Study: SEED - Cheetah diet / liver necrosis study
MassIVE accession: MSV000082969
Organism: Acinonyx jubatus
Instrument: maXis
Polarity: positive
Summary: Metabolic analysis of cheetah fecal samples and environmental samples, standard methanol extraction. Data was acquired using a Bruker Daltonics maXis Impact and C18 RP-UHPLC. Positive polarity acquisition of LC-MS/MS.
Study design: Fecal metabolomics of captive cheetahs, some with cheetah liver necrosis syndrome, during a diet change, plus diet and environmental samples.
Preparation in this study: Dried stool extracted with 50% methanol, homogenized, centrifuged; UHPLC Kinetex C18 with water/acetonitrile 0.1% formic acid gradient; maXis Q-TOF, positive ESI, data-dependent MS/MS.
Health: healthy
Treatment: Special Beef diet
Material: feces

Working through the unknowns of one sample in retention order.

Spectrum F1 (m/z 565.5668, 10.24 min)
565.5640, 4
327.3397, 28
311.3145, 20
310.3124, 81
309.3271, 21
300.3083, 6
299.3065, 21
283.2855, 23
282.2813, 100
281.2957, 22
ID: [M+H]+ of C36H72N2O2; probably N-[2-(hexadecanoylamino)ethyl]octadecanamide, CCCCCCCCCCCCCCCCCC(=O)NCCNC(=O)CCCCCCCCCCCCCCC or a near isomer.
Peak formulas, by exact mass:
- 281.2957 C18H37N2+
- 282.2813 C18H36NO+
- 299.3065 C18H39N2O+
- 309.3271 C20H41N2+
- 310.3124 C20H40NO+
- 327.3397 C20H43N2O+
- 565.5640 precursor
Possible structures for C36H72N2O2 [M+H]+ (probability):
- 73% N-[2-(hexadecanoylamino)ethyl]octadecanamide, CCCCCCCCCCCCCCCCCC(=O)NCCNC(=O)CCCCCCCCCCCCCCC
- 27% none of these

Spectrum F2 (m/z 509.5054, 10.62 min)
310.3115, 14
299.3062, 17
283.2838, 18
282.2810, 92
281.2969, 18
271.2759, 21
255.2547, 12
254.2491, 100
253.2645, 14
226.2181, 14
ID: [M+H]+ of C32H64N2O2; a weak lead is N-[2-(tetradecanoylamino)ethyl]hexadecanamide, CCCCCCCCCCCCCCCC(=O)NCCNC(=O)CCCCCCCCCCCCC or something close to it. Class: Fatty Acyls.
Peak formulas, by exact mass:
- 226.2181 C14H28NO+
- 253.2645 C16H33N2+
- 254.2491 C16H32NO+
- 271.2759 C16H35N2O+
- 281.2969 C18H37N2+
- 282.2810 C18H36NO+
- 299.3062 C18H39N2O+
- 310.3115 C20H40NO+
Possible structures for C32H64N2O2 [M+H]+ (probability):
- 50% N-[2-(tetradecanoylamino)ethyl]hexadecanamide, CCCCCCCCCCCCCCCC(=O)NCCNC(=O)CCCCCCCCCCCCC
- 50% none of these

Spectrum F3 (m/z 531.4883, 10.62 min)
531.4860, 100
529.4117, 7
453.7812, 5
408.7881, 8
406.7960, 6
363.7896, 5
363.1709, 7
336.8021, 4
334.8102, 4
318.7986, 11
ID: Composition C32H64N2NaO2+; not identified further. This ion alone may not settle the call.

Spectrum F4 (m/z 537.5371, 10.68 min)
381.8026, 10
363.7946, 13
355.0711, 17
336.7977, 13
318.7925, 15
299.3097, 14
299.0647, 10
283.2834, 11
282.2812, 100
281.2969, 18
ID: C34H69N2O2+; most likely C34H68N2O2 as [M+H]+. No structure assigned. A better scan would help confirm this.
Peak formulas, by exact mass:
- 281.2969 C18H37N2+
- 282.2812 C18H36NO+
Possible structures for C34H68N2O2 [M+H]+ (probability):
- 28% N-[2-(hexadecanoylamino)ethyl]hexadecanamide, CCCCCCCCCCCCCCCC(=O)NCCNC(=O)CCCCCCCCCCCCCCC
- 5% 2-hexyl-N-[2-(2-hexyldecanoylamino)ethyl]decanamide, CCCCCCCCC(CCCCCC)C(=O)NCCNC(=O)C(CCCCCC)CCCCCCCC
- 67% none of these

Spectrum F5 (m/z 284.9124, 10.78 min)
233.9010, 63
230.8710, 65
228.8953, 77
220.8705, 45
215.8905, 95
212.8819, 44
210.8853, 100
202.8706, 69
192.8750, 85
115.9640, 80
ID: Likely inorganic or metal-containing ion.

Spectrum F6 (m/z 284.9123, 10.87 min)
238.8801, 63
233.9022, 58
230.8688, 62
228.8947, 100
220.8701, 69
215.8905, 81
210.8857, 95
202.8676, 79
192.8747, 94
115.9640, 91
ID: Likely inorganic or metal-containing ion.

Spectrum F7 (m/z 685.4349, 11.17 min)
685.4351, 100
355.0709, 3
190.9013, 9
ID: Likely siloxane background ion. A better scan would help confirm this.

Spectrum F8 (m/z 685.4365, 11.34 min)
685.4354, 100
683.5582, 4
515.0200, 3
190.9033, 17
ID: Likely siloxane background ion. A better scan would help confirm this.

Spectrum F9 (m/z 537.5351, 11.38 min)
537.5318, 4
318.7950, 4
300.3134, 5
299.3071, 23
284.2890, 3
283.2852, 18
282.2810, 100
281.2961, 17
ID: [M+H]+ of C34H68N2O2; a weak lead is N-[2-(hexadecanoylamino)ethyl]hexadecanamide, CCCCCCCCCCCCCCCC(=O)NCCNC(=O)CCCCCCCCCCCCCCC or something close to it.
Peak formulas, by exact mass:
- 281.2961 C18H37N2+
- 282.2810 C18H36NO+
- 299.3071 C18H39N2O+
- 537.5318 precursor
Possible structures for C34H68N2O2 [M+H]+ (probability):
- 68% N-[2-(hexadecanoylamino)ethyl]hexadecanamide, CCCCCCCCCCCCCCCC(=O)NCCNC(=O)CCCCCCCCCCCCCCC
- 32% none of these

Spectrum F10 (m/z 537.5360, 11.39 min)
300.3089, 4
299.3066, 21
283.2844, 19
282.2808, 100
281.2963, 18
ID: [M+H]+ of C34H68N2O2; a weak lead is N-[2-(hexadecanoylamino)ethyl]hexadecanamide, CCCCCCCCCCCCCCCC(=O)NCCNC(=O)CCCCCCCCCCCCCCC or something close to it.
Peak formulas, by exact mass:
- 281.2963 C18H37N2+
- 282.2808 C18H36NO+
- 299.3066 C18H39N2O+
Possible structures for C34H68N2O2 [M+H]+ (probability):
- 68% N-[2-(hexadecanoylamino)ethyl]hexadecanamide, CCCCCCCCCCCCCCCC(=O)NCCNC(=O)CCCCCCCCCCCCCCC
- 32% none of these

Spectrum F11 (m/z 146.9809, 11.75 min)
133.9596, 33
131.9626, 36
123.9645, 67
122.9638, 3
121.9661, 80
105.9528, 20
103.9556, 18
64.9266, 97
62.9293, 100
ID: Likely inorganic or metal-containing ion.

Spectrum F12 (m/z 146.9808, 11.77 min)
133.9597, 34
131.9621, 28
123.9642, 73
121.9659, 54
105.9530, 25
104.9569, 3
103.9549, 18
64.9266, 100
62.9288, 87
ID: Likely inorganic or metal-containing ion.

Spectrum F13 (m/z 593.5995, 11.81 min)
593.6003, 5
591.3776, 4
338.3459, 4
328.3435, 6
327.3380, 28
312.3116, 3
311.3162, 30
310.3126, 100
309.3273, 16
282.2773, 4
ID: [M+H]+ of C38H76N2O2; probably CCCCCCCCCCCCCCCCCC(=O)NCCNC(=O)CCCCCCCCCCCCCCCCC or a near isomer.
Peak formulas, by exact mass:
- 309.3273 C20H41N2+
- 310.3126 C20H40NO+
- 327.3380 C20H43N2O+
- 593.6003 precursor
Possible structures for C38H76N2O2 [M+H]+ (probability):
- 75% CCCCCCCCCCCCCCCCCC(=O)NCCNC(=O)CCCCCCCCCCCCCCCCC
- 25% none of these

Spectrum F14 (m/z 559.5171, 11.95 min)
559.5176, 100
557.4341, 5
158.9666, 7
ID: Likely inorganic or metal-containing ion. A better scan would help confirm this.

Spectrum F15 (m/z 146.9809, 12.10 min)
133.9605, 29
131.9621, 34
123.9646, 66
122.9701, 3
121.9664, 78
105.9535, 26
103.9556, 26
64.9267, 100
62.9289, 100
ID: Likely inorganic or metal-containing ion.

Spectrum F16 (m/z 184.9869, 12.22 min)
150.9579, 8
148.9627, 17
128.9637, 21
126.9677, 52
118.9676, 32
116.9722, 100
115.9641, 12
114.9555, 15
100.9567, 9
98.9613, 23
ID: Likely inorganic or metal-containing ion.

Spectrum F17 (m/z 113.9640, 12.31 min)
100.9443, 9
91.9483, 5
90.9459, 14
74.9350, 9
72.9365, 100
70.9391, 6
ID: Likely inorganic or metal-containing ion.

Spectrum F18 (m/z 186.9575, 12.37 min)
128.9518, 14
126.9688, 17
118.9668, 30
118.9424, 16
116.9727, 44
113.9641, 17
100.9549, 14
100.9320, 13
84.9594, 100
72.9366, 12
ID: Likely inorganic or metal-containing ion.

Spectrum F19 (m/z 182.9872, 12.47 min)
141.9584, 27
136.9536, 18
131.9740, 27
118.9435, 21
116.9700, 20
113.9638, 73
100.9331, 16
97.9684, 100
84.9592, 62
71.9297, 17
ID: Likely inorganic or metal-containing ion.
